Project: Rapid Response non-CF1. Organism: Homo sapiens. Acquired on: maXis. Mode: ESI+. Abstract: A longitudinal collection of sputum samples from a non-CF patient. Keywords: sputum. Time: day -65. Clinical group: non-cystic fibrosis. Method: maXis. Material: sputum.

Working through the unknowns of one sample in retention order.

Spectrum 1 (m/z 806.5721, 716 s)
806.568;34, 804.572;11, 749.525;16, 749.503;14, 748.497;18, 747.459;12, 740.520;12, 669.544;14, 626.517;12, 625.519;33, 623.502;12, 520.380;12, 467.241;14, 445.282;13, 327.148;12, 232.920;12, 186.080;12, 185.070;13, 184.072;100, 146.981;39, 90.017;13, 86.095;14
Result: C46H81NO8P+; most likely C46H80NO8P as [M+H]+. No structure assigned. Class: Glycerophospholipids.
Peak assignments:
- 806.568 C46H81NO8P+ (precursor)
- 740.520 C41H75NO8P+ (C5H6 lost)
- 467.241 C24H38NO6P+•
- 90.017 C2H4NO3+

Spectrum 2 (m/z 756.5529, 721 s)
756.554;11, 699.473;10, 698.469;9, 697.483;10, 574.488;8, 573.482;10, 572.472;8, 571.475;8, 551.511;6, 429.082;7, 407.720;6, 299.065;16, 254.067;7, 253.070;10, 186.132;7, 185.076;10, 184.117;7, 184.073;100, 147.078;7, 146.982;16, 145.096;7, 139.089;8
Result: C42H79NO8P+; most likely C42H78NO8P as [M+H]+. No structure assigned. Class: Glycerophospholipids.
Peak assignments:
- 756.554 C42H79NO8P+ (precursor)
- 697.483 C39H70O8P+ (C3H9N lost)

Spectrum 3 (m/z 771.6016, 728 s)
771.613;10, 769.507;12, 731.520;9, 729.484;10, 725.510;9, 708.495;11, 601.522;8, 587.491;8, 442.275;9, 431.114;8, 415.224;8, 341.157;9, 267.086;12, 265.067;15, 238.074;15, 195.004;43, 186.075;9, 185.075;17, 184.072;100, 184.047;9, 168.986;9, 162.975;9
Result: Tentative composition C43H84N2O7P+.

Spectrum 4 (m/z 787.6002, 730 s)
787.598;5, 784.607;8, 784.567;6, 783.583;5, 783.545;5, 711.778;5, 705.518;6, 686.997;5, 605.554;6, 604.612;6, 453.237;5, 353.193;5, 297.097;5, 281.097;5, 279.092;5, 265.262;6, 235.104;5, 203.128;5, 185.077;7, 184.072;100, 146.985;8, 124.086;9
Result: Tentative composition C43H84N2O8P+.
Peak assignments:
- 787.598 C43H84N2O8P+ (precursor)
- 453.237 C19H38N2O8P+
- 265.262 C17H33N2+
- 203.128 C10H19O4+
- 146.985 C4H4O4P+

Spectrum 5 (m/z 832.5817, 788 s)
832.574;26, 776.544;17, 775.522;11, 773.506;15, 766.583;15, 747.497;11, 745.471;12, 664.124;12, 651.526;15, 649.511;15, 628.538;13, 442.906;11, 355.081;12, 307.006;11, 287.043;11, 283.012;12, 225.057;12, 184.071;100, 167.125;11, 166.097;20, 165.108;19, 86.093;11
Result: Tentative composition C48H83NO8P+.

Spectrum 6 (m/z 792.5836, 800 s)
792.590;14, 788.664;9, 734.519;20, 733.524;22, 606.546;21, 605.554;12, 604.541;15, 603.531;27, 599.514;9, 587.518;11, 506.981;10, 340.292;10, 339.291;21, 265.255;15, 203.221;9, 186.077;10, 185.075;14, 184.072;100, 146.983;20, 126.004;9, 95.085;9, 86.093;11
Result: A weak lead: PC O-38:6, C46H82NO7P, [M+H]+.
Peak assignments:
- 792.590 C46H83NO7P+ (precursor)
- 734.519 C43H75O7P+•
- 606.546 C38H72NO4+ (C8H11O3P lost)
- 605.554 C42H71NO+•
- 603.531 C39H71O4+ (C7H12NO3P lost)
- 339.291 C21H39O3+
- 146.983 C4H4O4P+
- 95.085 C7H11+
